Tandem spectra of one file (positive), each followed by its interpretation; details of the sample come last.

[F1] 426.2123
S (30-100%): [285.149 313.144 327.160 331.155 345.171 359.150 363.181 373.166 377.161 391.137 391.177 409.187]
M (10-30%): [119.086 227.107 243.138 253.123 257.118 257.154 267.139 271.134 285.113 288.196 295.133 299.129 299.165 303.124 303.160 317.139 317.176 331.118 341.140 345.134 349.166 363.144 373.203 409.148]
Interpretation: Composition C21H32NO8+; not identified further. Retention time: 385 s.
Assigned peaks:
119.086 C9H11+
227.107 C15H15O2+
243.138 C16H19O2+
257.154 C17H21O2+
267.139 C18H19O2+
285.149 C18H21O3+
288.196 C18H26NO2+
295.133 C19H19O3+
299.129 C18H19O4+
299.165 C19H23O3+
303.160 C18H23O4+
313.144 C19H21O4+
317.139 C18H21O5+
317.176 C19H25O4+
327.160 C20H23O4+ loss of CH9NO4
331.118 C18H19O6+ loss of C3H13NO2
331.155 C19H23O5+ loss of C2H9NO3
345.134 C19H21O6+ loss of C2H11NO2
363.144 C19H23O7+ loss of C2H9NO
363.181 C20H27O6+ loss of CH5NO2
373.166 C21H25O6+ loss of 2 H2O + NH3

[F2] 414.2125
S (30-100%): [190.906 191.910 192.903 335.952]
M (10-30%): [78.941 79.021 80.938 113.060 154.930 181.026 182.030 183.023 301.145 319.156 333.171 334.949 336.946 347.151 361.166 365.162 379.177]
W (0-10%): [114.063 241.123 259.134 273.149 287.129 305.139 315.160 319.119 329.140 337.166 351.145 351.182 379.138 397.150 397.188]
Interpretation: Ion C20H32NO8+, likely [M+NH4]+ of C20H28O8; structure open. Some main peaks are unassigned, so the spectrum may be mixed. Retention time: 387 s.

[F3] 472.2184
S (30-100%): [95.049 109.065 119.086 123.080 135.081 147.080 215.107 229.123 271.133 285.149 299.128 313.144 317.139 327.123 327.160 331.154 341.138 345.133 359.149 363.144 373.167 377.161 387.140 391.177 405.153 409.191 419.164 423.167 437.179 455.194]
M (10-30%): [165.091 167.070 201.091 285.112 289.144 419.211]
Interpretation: Ion C22H34NO10+, likely [M+NH4]+ of C22H30O10; structure open. Retention time: 389 s.
Assigned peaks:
95.049 C6H7O+
109.065 C7H9O+
119.086 C9H11+
123.080 C8H11O+
135.081 C9H11O+
147.080 C10H11O+
165.091 C10H13O2+
167.070 C9H11O3+
201.091 C13H13O2+
215.107 C14H15O2+
229.123 C15H17O2+
289.144 C17H21O4+
313.144 C19H21O4+
327.123 C19H19O5+
327.160 C20H23O4+
331.154 C19H23O5+
341.138 C20H21O5+
345.133 C19H21O6+
359.149 C20H23O6+
363.144 C19H23O7+
377.161 C20H25O7+ loss of C2H9NO3

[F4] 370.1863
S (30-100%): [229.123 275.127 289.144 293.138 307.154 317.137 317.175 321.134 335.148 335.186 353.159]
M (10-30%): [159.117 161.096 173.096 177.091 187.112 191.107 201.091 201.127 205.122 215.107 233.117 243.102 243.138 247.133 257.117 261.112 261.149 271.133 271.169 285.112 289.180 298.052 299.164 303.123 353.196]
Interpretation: Ion C18H28NO7+, likely [M+NH4]+ of C18H24O7; structure open. Retention time: 390 s.
Assigned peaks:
159.117 C12H15+
161.096 C11H13O+
173.096 C12H13O+
177.091 C11H13O2+
187.112 C13H15O+
191.107 C12H15O2+
201.091 C13H13O2+
201.127 C14H17O+
205.122 C13H17O2+
229.123 C15H17O2+
233.117 C14H17O3+
243.102 C15H15O3+
243.138 C16H19O2+
247.133 C15H19O3+
257.117 C16H17O3+
261.112 C15H17O4+
261.149 C16H21O3+
271.133 C17H19O3+ loss of CH9NO4
275.127 C16H19O4+ loss of C2H9NO3
285.112 C17H17O4+ loss of CH11NO3
289.144 C17H21O4+ loss of CH7NO3
293.138 C16H21O5+ loss of C2H7NO2
303.123 C17H19O5+ loss of CH9NO2
307.154 C17H23O5+ loss of CH5NO2
321.134 C17H21O6+ loss of CH7NO
353.159 C18H25O7+ loss of NH3

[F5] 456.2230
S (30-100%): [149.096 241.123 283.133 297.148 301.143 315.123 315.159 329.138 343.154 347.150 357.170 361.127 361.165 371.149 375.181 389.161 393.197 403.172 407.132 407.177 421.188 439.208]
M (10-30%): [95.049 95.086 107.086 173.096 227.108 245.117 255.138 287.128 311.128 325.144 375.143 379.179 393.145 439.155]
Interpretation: Ion C22H34NO9+, likely [M+NH4]+ of C22H30O9; structure open. Retention time: 397 s.
Assigned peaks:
95.049 C6H7O+
95.086 C7H11+
107.086 C8H11+
149.096 C10H13O+
173.096 C12H13O+
241.123 C16H17O2+
245.117 C15H17O3+
297.148 C19H21O3+
311.128 C19H19O4+
315.159 C19H23O4+
325.144 C20H21O4+
329.138 C19H21O5+
343.154 C20H23O5+
347.150 C19H23O6+
357.170 C21H25O5+ loss of CH9NO4
361.165 C20H25O6+ loss of C2H9NO3
371.149 C21H23O6+ loss of CH11NO3
375.181 C21H27O6+ loss of CH7NO3
389.161 C21H25O7+ loss of CH9NO2

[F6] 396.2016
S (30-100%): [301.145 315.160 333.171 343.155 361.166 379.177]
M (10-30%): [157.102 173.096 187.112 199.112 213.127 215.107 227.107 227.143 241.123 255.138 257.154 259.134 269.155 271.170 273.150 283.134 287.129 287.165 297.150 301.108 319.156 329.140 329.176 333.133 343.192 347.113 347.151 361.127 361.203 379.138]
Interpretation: Ion C20H30NO7+, likely [M+NH4]+ of C20H26O7; structure open. Retention time: 399 s.

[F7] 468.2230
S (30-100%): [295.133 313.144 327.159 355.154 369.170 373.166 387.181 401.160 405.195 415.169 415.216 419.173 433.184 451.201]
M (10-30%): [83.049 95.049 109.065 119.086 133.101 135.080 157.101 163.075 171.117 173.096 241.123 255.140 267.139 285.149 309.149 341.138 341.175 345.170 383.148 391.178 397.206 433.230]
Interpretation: Ion C23H34NO9+, likely [M+NH4]+ of C23H30O9; structure open. Retention time: 402 s.
Assigned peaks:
83.049 C5H7O+
95.049 C6H7O+
109.065 C7H9O+
119.086 C9H11+
133.101 C10H13+
135.080 C9H11O+
157.101 C12H13+
163.075 C10H11O2+
171.117 C13H15+
173.096 C12H13O+
241.123 C16H17O2+
285.149 C18H21O3+
309.149 C20H21O3+
327.159 C20H23O4+
341.138 C20H21O5+
341.175 C21H25O4+
345.170 C20H25O5+
355.154 C21H23O5+
369.170 C22H25O5+ loss of CH9NO4
373.166 C21H25O6+ loss of C2H9NO3
387.181 C22H27O6+ loss of CH7NO3
401.160 C22H25O7+ loss of CH9NO2

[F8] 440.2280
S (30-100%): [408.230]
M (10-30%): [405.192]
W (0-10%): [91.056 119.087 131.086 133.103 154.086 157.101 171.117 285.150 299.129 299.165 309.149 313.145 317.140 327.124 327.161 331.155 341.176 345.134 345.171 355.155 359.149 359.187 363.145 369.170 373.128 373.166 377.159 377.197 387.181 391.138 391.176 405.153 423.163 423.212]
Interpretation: Ion C22H34NO8+, likely [M+NH4]+ of C22H30O8; structure open. Some main peaks are unassigned, so the spectrum may be mixed. Retention time: 404 s.

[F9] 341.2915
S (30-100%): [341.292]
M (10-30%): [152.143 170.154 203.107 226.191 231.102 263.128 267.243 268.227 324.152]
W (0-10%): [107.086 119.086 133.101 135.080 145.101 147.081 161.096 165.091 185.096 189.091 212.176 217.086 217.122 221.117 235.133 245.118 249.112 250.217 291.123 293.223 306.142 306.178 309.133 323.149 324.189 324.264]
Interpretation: Losses from the precursor: NH3 to 324.264. Fragments with one fitting formula: 170.154 C10H20NO+, 152.143 C10H18N+, 135.080 C9H11O+, 133.101 C10H13+, 119.086 C9H11+, 107.086 C8H11+. Candidate ion formulas, none certain: C18H37N4O2+ (44% of fragment height). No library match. Retention time: 405 s.

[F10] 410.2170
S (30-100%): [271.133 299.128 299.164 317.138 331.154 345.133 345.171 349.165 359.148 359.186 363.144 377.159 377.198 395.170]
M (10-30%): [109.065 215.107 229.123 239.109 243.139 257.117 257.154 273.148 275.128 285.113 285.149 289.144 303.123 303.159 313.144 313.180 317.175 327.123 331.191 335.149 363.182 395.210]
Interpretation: Ion C21H32NO7+, likely [M+NH4]+ of C21H28O7; structure open. A better scan would help confirm this. Retention time: 407 s.
Assigned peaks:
109.065 C7H9O+
215.107 C14H15O2+
229.123 C15H17O2+
243.139 C16H19O2+
257.154 C17H21O2+
273.148 C17H21O3+
275.128 C16H19O4+
285.149 C18H21O3+
289.144 C17H21O4+
299.128 C18H19O4+
299.164 C19H23O3+
303.159 C18H23O4+
313.144 C19H21O4+ loss of C2H11NO3
313.180 C20H25O3+ loss of CH7NO4
317.138 C18H21O5+ loss of C3H11NO2
317.175 C19H25O4+ loss of C2H7NO3
331.154 C19H23O5+ loss of C2H9NO2
331.191 C20H27O4+ loss of CH5NO3
335.149 C18H23O6+ loss of C3H9NO
345.171 C20H25O5+ loss of CH7NO2
349.165 C19H25O6+ loss of C2H7NO

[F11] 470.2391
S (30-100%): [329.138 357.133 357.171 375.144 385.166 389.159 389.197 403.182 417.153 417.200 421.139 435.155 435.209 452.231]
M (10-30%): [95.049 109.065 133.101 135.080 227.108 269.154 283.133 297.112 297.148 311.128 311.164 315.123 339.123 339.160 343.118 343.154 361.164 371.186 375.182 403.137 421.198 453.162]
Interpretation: Composition C23H36NO9+; not identified further. Retention time: 407 s.

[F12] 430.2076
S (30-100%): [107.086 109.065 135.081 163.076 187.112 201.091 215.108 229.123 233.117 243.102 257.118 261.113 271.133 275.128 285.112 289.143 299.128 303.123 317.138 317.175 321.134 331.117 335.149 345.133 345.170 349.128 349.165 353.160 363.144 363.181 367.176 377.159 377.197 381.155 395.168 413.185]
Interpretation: Ion C20H32NO9+, likely [M+NH4]+ of C20H28O9; structure open. Retention time: 408 s.
Assigned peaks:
107.086 C8H11+
109.065 C7H9O+
135.081 C9H11O+
163.076 C10H11O2+
187.112 C13H15O+
201.091 C13H13O2+
215.108 C14H15O2+
229.123 C15H17O2+
233.117 C14H17O3+
271.133 C17H19O3+
285.112 C17H17O4+
289.143 C17H21O4+
299.128 C18H19O4+
303.123 C17H19O5+
317.138 C18H21O5+
317.175 C19H25O4+
321.134 C17H21O6+
331.117 C18H19O6+ loss of C2H13NO3
335.149 C18H23O6+ loss of C2H9NO3
345.133 C19H21O6+ loss of CH11NO3
349.128 C18H21O7+ loss of C2H11NO2
349.165 C19H25O6+ loss of CH7NO3
353.160 C18H25O7+ loss of C2H7NO2
363.144 C19H23O7+ loss of CH9NO2
367.176 C19H27O7+ loss of CH5NO2
377.159 C20H25O7+ loss of 2 H2O + NH3
381.155 C19H25O8+ loss of CH7NO

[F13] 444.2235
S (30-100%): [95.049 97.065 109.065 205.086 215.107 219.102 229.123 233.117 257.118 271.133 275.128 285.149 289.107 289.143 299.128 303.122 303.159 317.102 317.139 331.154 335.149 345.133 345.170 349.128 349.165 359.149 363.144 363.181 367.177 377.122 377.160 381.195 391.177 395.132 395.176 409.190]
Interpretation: Ion C21H34NO9+, likely [M+NH4]+ of C21H30O9; structure open. Retention time: 408 s.
Assigned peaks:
95.049 C6H7O+
97.065 C6H9O+
109.065 C7H9O+
205.086 C12H13O3+
215.107 C14H15O2+
219.102 C13H15O3+
229.123 C15H17O2+
233.117 C14H17O3+
285.149 C18H21O3+
299.128 C18H19O4+
303.159 C18H23O4+
317.139 C18H21O5+
331.154 C19H23O5+
335.149 C18H23O6+
345.133 C19H21O6+ loss of C2H13NO3
345.170 C20H25O5+ loss of CH9NO4
349.128 C18H21O7+ loss of C3H13NO2
349.165 C19H25O6+ loss of C2H9NO3
359.149 C20H23O6+ loss of CH11NO3
363.144 C19H23O7+ loss of C2H11NO2
363.181 C20H27O6+ loss of CH7NO3
377.160 C20H25O7+ loss of CH9NO2
391.177 C21H27O7+ loss of 2 H2O + NH3

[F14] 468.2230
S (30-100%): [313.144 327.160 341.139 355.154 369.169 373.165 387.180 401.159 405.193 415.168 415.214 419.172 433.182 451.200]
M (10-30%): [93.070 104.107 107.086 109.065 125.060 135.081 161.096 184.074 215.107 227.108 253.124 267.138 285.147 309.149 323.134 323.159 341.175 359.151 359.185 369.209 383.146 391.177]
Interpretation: Composition C23H34NO9+; not identified further. Retention time: 412 s.
Assigned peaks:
93.070 C7H9+
107.086 C8H11+
109.065 C7H9O+
125.060 C7H9O2+
135.081 C9H11O+
161.096 C11H13O+
184.074 C9H12O4+•
215.107 C14H15O2+
309.149 C20H21O3+
323.134 C13H23O9+
327.160 C20H23O4+
341.139 C20H21O5+
341.175 C21H25O4+
355.154 C21H23O5+
359.185 C21H27O5+
369.169 C22H25O5+ loss of CH9NO4
373.165 C21H25O6+ loss of C2H9NO3
387.180 C22H27O6+ loss of CH7NO3
401.159 C22H25O7+ loss of CH9NO2

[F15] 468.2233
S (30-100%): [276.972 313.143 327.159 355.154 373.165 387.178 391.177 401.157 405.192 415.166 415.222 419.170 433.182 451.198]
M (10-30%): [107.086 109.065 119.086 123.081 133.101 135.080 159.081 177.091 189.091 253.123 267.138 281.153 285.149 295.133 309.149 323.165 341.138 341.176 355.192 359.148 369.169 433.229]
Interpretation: Ion C23H34NO9+, likely [M+NH4]+ of C23H30O9; structure open. Retention time: 422 s.
Assigned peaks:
107.086 C8H11+
109.065 C7H9O+
119.086 C9H11+
123.081 C8H11O+
133.101 C10H13+
135.080 C9H11O+
159.081 C11H11O+
177.091 C11H13O2+
189.091 C12H13O2+
253.123 C17H17O2+
285.149 C18H21O3+
309.149 C20H21O3+
323.165 C21H23O3+
327.159 C20H23O4+
341.138 C20H21O5+
341.176 C21H25O4+
355.154 C21H23O5+
359.148 C20H23O6+
369.169 C22H25O5+ loss of CH9NO4
373.165 C21H25O6+ loss of C2H9NO3
419.170 C22H27O8+ loss of CH7NO

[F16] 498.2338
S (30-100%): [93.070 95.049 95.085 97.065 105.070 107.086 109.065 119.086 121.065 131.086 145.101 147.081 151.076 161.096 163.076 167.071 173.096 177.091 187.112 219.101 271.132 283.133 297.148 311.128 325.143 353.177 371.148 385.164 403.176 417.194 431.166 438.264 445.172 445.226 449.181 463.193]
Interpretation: Ion C24H36NO10+, likely [M+NH4]+ of C24H32O10; structure open. Retention time: 422 s.
Assigned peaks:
93.070 C7H9+
95.049 C6H7O+
95.085 C7H11+
97.065 C6H9O+
105.070 C8H9+
107.086 C8H11+
109.065 C7H9O+
119.086 C9H11+
121.065 C8H9O+
131.086 C10H11+
145.101 C11H13+
147.081 C10H11O+
151.076 C9H11O2+
161.096 C11H13O+
163.076 C10H11O2+
167.071 C9H11O3+
173.096 C12H13O+
177.091 C11H13O2+
187.112 C13H15O+
219.101 C13H15O3+
271.132 C17H19O3+
371.148 C21H23O6+
385.164 C22H25O6+
403.176 C22H27O7+ loss of C2H9NO3
449.181 C23H29O9+ loss of CH7NO

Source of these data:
Source given for the study: Ocean Environmental Samples
MS platform: Q Exactive
Method: Q Exactive LC-MS
Title: 220420 PlumesBlooms EnvMetabOrbi
Accession: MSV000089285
